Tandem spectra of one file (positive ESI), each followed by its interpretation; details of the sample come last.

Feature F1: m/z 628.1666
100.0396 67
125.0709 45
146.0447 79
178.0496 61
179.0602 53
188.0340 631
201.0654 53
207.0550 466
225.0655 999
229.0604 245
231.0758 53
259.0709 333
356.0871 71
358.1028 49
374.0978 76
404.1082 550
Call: Tentative composition C31H26N5O10+. Confidence 0.58. tR 3.6 min.
Peaks:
- 358.1028 = C17H16N3O6+
- 259.0709 = C13H11N2O4+
- 231.0758 = C12H11N2O3+
- 229.0604 = C12H9N2O3+
- 225.0655 = C13H9N2O2+
- 207.0550 = C13H7N2O+
- 201.0654 = C11H9N2O2+
- 188.0340 = C10H6NO3+
- 179.0602 = C12H7N2+
- 178.0496 = C9H8NO3+
- 146.0447 = C5H8NO4+
- 125.0709 = C6H9N2O+
- 100.0396 = C4H6NO2+

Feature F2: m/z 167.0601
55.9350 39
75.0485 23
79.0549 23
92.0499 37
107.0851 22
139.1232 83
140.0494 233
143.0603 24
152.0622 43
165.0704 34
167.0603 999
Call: Ion formula C11H7N2+; adduct and structure open. Possibly formed in the source. tR 3.4 min.

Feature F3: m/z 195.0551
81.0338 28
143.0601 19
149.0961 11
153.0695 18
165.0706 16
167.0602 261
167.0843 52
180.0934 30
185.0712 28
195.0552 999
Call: Likely formula C12H6N2O ([M+H]+, ion C12H7N2O+). Confidence 0.74. tR 3.4 min.
Peaks:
- 195.0552 = precursor
- 167.0602 = C11H7N2+

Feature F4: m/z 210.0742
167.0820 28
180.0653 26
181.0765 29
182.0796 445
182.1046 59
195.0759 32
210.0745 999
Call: Precursor loses CO to 182.0796. No confident formula. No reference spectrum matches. tR 3.5 min.

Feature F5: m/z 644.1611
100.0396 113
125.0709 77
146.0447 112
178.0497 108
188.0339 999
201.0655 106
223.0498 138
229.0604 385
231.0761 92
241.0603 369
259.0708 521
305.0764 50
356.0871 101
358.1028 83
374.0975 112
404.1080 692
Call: Fragments with one fitting formula: 146.0447 C5H8NO4+, 125.0709 C6H9N2O+, 100.0396 C4H6NO2+. No confident formula. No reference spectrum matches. tR 3.6 min.

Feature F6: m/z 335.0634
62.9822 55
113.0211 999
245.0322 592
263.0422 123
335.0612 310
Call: Ion formula C16H12N2NaO5+; adduct and structure open. This ion alone may not settle the call. tR 3.4 min.

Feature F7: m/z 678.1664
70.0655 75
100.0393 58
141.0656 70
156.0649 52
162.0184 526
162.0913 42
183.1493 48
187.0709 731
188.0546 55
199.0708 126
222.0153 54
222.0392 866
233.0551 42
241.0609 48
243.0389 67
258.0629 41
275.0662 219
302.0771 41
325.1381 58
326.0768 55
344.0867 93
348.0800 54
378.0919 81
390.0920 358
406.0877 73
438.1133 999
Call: Fragments with one fitting formula: 141.0656 C6H9N2O2+, 100.0393 C4H6NO2+, 70.0655 C4H8N+. No confident formula. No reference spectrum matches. tR 3.4 min.

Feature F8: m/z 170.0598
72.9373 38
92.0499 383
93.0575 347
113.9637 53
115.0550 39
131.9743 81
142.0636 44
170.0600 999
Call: Ion formula C11H8NO+; adduct and structure open. tR 3.4 min.

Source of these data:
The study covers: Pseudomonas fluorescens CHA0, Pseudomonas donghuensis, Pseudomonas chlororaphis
Instrument: Q Exactive HF
Preparation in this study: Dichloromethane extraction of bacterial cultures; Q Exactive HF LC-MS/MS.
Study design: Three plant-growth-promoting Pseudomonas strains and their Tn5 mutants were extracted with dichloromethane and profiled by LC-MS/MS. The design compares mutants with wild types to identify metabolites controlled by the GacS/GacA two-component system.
Extract: dichloromethane
Study: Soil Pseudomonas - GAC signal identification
